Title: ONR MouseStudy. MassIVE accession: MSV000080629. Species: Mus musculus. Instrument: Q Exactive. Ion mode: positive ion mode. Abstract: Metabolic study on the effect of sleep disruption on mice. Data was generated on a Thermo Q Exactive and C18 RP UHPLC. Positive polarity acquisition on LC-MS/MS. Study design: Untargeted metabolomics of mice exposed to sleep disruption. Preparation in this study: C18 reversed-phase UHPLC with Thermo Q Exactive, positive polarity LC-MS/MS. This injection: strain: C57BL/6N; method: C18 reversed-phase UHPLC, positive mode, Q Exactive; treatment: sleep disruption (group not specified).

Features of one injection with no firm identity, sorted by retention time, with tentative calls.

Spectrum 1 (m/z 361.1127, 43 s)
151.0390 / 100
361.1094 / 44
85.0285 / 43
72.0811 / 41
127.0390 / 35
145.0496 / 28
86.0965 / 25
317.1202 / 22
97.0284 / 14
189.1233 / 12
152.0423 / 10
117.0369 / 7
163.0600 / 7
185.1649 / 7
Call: Small ions: 86.0965 C5H12N+, 85.0285 C4H5O2+, 72.0811 C4H10N+. Often a marker: 86.0965 (leucine or isoleucine immonium); isomers are possible. No formula scored well. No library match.

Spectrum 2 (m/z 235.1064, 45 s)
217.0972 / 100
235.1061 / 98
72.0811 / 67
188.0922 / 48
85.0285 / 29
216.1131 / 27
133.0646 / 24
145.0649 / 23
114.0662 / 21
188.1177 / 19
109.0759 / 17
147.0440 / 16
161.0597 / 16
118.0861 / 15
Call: Ion formula probably C10H16N2NaO3+. Another ion of the same compound would help confirm this. (p = 0.75).
Peak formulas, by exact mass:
- 235.1061: precursor
- 188.0922: C9H13N2NaO+•
- 161.0597: C10H9O2+ (loss of H7N2NaO)
- 147.0440: C9H7O2+ (loss of CH9N2NaO)
- 145.0649: C10H9O+ (loss of H7N2NaO2)
- 133.0646: C9H9O+ (loss of CH7N2NaO2)
- 118.0861: C5H12NO2+ (loss of C5H4NNaO)
- 109.0759: C6H9N2+ (loss of C4H7NaO3)
- 85.0285: C4H5O2+ (loss of C6H11N2NaO)
- 72.0811: C4H10N+ (loss of C6H6NNaO3)

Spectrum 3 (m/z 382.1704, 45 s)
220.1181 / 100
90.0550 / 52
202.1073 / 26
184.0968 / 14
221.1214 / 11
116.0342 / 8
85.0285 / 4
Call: Tentatively CC(C)(COC1OC(CO)C(O)C(O)C1O)C(O)C(=O)NCCC(=O)O or a related isomer (C15H27NO10, [M+H]+). Class: Fatty Acyls. (p = 0.67).
Chance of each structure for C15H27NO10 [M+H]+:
- CC(C)(COC1OC(CO)C(O)C(O)C1O)C(O)C(=O)NCCC(=O)O: 0.23
- other: 0.77
Peak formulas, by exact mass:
- 220.1181: C9H18NO5+ (loss of C6H10O5)
- 202.1073: C9H16NO4+ (loss of C6H12O6)
- 184.0968: C9H14NO3+ (loss of C6H14O7)
- 116.0342: C4H6NO3+
- 90.0550: C3H8NO2+
- 85.0285: C4H5O2+

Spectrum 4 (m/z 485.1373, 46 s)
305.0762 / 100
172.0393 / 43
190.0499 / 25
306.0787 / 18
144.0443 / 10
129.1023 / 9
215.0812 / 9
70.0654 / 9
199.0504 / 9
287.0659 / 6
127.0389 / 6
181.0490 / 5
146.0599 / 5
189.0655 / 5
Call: Neutral losses: C6H12O6 to 305.0762. Small ions: 70.0654 C4H8N+. Ranked ion formulas (unconfirmed): C18H26N2NaO12+ (score 0.09, explains 96%). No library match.

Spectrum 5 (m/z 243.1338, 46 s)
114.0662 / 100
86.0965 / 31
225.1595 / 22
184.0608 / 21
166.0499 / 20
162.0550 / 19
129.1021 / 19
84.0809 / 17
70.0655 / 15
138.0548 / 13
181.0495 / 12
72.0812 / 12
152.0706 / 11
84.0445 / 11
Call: Ion formula probably C11H19N2O4+. (p = 0.74).
Peak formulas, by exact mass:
- 184.0608: C8H10NO4+ (loss of C3H9N)
- 166.0499: C8H8NO3+ (loss of C3H11NO)
- 162.0550: C9H8NO2+ (loss of C2H11NO2)
- 152.0706: C8H10NO2+ (loss of C3H9NO2)
- 138.0548: C7H8NO2+ (loss of C4H11NO2)
- 129.1021: C6H13N2O+ (loss of C5H6O3)
- 86.0965: C5H12N+ (loss of C6H7NO4)
- 84.0809: C5H10N+ (loss of C6H9NO4)
- 84.0445: C4H6NO+ (loss of C7H13NO3)
- 72.0812: C4H10N+ (loss of C7H9NO4)
- 70.0655: C4H8N+ (loss of C7H11NO4)

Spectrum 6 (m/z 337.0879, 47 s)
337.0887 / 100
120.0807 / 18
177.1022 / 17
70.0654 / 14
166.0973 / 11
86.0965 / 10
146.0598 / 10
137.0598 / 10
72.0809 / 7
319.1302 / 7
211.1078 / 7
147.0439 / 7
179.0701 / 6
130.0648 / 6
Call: Small ions: 130.0648 C9H8N+, 120.0807 C8H10N+, 86.0965 C5H12N+, 72.0809 C4H10N+, 70.0654 C4H8N+. Often a marker: 130.0648 (indole methylene), 120.0807 (phenylalanine immonium), 86.0965 (leucine or isoleucine immonium); isomers are possible. Ranked ion formulas (unconfirmed): C11H17N2O10+ (score 0.21, explains 81%). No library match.

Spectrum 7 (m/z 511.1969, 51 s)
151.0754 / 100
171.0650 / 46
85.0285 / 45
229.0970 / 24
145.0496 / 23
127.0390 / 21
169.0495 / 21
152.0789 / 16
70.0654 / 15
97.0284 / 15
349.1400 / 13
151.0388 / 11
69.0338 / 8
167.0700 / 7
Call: Small ions: 85.0285 C4H5O2+, 70.0654 C4H8N+, 69.0338 C4H5O+. Often a marker: 70.0654 (proline immonium); isomers are possible. No formula scored well. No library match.

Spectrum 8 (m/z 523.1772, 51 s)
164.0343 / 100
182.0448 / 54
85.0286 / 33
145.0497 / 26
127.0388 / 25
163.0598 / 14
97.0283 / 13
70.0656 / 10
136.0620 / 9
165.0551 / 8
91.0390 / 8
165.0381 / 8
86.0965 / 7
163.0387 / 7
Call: [M+NH4]+ of C20H27NO14; probably DIBOA + O-Hex-Hex, O=C1C(OC2OC(CO)C(OC3OC(CO)C(O)C(O)C3O)C(O)C2O)Oc2ccccc2N1O or a near isomer. Class: Benzoxazines. (p = 0.86).
Chance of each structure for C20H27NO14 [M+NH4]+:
- DIBOA + O-Hex-Hex, O=C1C(OC2OC(CO)C(OC3OC(CO)C(O)C(O)C3O)C(O)C2O)Oc2ccccc2N1O: 0.23
- O=C1C(OC2OC(COC3OC(CO)C(O)C(O)C3O)C(O)C(O)C2O)Oc2ccccc2N1O (in silico): 0.03
- other: 0.74
Peak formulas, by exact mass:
- 182.0448: C8H8NO4+
- 165.0551: C9H9O3+
- 164.0343: C8H6NO3+
- 163.0598: C6H11O5+
- 163.0387: C9H7O3+
- 145.0497: C6H9O4+
- 127.0388: C6H7O3+
- 97.0283: C5H5O2+
- 91.0390: C3H7O3+
- 86.0965: C5H12N+
- 85.0286: C4H5O2+
- 70.0656: C4H8N+
